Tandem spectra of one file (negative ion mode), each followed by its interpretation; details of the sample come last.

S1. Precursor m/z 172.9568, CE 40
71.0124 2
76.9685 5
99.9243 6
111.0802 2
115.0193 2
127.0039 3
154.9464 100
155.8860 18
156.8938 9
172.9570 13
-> Reads as inorganic or metal-containing ion. (p = 0.80). It comes off at 0.6 min.

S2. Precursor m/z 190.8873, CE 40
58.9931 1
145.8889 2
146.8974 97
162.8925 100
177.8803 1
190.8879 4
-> Reads as inorganic or metal-containing ion. (p = 0.80). It comes off at 0.6 min.

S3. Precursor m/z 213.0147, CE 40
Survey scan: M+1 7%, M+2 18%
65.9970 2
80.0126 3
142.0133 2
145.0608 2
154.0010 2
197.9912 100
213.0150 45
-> Best ion formula, uncertain: C7H5N2O6-. (p = 0.67). It comes off at 0.6 min.

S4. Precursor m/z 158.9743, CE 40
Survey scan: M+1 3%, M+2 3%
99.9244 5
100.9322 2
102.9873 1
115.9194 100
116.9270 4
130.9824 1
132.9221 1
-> Reads as inorganic or metal-containing ion. (p = 0.80). It comes off at 0.6 min.

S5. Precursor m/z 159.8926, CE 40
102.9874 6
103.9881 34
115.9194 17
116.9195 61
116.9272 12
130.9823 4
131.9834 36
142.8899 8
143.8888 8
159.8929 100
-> Reads as inorganic or metal-containing ion. (p = 0.80). It comes off at 0.6 min.

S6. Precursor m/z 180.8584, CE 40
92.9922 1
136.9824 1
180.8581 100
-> Reads as inorganic or metal-containing ion. A better scan would help confirm this. (p = 0.78). It comes off at 0.5 min.

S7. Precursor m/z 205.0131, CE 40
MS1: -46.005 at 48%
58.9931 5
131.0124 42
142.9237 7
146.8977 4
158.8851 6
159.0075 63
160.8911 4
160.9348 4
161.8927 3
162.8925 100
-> Mass differences fit CH2O2 to 159.0075, C2H2O3 to 131.0124. Formula: undetermined. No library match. It comes off at 0.6 min.

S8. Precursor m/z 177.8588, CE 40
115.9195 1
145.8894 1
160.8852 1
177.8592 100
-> Reads as inorganic or metal-containing ion. A better scan would help confirm this. (p = 0.78). It comes off at 0.5 min.

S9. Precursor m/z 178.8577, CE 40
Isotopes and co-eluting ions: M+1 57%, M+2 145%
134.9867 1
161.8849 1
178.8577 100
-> Reads as inorganic or metal-containing ion. A better scan would help confirm this. (p = 0.78). It comes off at 0.5 min.

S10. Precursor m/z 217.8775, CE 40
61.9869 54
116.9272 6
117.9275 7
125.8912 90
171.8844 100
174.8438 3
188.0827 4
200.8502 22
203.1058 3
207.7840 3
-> Reads as inorganic or metal-containing ion. (p = 0.80). It comes off at 0.4 min.

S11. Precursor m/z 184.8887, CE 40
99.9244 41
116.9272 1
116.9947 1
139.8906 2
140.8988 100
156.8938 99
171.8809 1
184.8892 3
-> Reads as inorganic or metal-containing ion. (p = 0.80). It comes off at 0.6 min.

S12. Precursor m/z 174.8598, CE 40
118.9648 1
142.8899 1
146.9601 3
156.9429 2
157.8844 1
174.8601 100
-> Reads as inorganic or metal-containing ion. (p = 0.80). It comes off at 0.5 min.

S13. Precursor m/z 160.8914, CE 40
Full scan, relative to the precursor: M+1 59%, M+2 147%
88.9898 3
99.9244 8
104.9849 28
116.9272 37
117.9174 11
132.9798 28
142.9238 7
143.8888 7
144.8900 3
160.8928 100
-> Reads as inorganic or metal-containing ion. (p = 0.80). It comes off at 0.6 min.

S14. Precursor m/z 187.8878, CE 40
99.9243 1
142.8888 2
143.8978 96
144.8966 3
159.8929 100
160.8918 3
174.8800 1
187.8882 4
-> Reads as inorganic or metal-containing ion. (p = 0.80). It comes off at 0.6 min.

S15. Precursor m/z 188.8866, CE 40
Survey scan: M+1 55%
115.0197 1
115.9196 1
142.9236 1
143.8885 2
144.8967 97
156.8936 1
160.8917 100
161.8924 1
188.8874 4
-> Reads as inorganic or metal-containing ion. (p = 0.80). It comes off at 0.6 min.

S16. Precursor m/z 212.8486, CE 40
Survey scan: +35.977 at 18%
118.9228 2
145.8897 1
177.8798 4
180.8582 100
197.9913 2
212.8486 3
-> Reads as inorganic or metal-containing ion. (p = 0.80). It comes off at 0.5 min.

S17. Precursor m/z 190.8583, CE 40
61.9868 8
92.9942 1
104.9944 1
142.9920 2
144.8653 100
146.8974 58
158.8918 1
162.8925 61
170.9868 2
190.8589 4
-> Reads as inorganic or metal-containing ion. (p = 0.80). It comes off at 0.5 min.

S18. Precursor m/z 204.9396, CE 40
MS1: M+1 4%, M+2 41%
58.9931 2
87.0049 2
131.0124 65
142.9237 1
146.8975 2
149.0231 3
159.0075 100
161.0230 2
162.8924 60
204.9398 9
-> Reads as inorganic or metal-containing ion. A better scan would help confirm this. (p = 0.78). It comes off at 0.6 min.

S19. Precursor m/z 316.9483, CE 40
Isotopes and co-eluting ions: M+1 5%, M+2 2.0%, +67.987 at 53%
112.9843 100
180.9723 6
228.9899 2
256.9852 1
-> Reads as inorganic or metal-containing ion. (p = 0.80). It comes off at 0.6 min.

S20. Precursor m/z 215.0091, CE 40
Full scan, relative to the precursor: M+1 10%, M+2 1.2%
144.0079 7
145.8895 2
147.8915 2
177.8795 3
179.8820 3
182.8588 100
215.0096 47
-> Reads as inorganic or metal-containing ion. (p = 0.80). It comes off at 0.5 min.

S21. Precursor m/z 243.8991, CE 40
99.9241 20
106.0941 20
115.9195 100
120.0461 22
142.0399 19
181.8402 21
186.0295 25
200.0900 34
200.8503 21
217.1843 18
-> Reads as inorganic or metal-containing ion. A better scan would help confirm this. (p = 0.78). It comes off at 0.6 min.

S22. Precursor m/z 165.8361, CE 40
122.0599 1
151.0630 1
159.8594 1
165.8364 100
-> Reads as inorganic or metal-containing ion. A better scan would help confirm this. (p = 0.78). It comes off at 0.5 min.

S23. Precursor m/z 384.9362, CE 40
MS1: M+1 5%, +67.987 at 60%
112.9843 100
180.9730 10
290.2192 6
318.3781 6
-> Reads as inorganic or metal-containing ion. (p = 0.65). It comes off at 0.6 min.

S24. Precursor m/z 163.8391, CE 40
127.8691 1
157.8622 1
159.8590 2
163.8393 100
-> Reads as inorganic or metal-containing ion. (p = 0.80). It comes off at 0.5 min.

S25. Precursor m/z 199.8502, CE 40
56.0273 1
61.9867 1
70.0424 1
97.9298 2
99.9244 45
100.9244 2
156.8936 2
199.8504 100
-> Reads as inorganic or metal-containing ion. (p = 0.80). It comes off at 0.6 min.

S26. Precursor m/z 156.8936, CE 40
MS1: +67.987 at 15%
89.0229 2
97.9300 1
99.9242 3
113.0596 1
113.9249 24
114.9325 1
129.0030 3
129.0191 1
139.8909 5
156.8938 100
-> Reads as inorganic or metal-containing ion. (p = 0.80). It comes off at 0.6 min.

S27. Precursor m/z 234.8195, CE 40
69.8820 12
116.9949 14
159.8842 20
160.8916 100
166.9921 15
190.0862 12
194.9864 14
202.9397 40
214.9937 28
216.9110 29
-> Reads as inorganic or metal-containing ion. (p = 0.80). It comes off at 0.5 min.

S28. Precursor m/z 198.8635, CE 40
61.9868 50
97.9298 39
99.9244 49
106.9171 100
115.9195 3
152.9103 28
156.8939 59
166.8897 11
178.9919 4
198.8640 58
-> Reads as inorganic or metal-containing ion. (p = 0.80) The spectrum may be mixed. It comes off at 0.4 min.

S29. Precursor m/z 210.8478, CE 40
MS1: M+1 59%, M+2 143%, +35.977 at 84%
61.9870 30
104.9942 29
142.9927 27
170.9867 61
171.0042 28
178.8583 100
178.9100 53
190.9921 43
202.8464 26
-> Reads as inorganic or metal-containing ion. (p = 0.65). It comes off at 0.5 min.

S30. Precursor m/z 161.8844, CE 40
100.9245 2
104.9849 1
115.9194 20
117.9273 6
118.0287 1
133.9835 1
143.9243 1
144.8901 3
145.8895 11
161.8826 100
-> Reads as inorganic or metal-containing ion. (p = 0.80) The spectrum may be mixed. It comes off at 0.6 min.

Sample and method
Source: Mus musculus
Acquired on: Thermo Q Exactive Plus Orbitrap
Preparation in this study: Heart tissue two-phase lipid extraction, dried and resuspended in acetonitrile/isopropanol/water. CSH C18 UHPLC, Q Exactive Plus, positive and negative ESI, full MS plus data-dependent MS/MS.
Treatment: transverse aortic constriction
Time: 8 weeks post-surgery
Material: heart
Method: negative ion mode, reversed phase C18
Genotype: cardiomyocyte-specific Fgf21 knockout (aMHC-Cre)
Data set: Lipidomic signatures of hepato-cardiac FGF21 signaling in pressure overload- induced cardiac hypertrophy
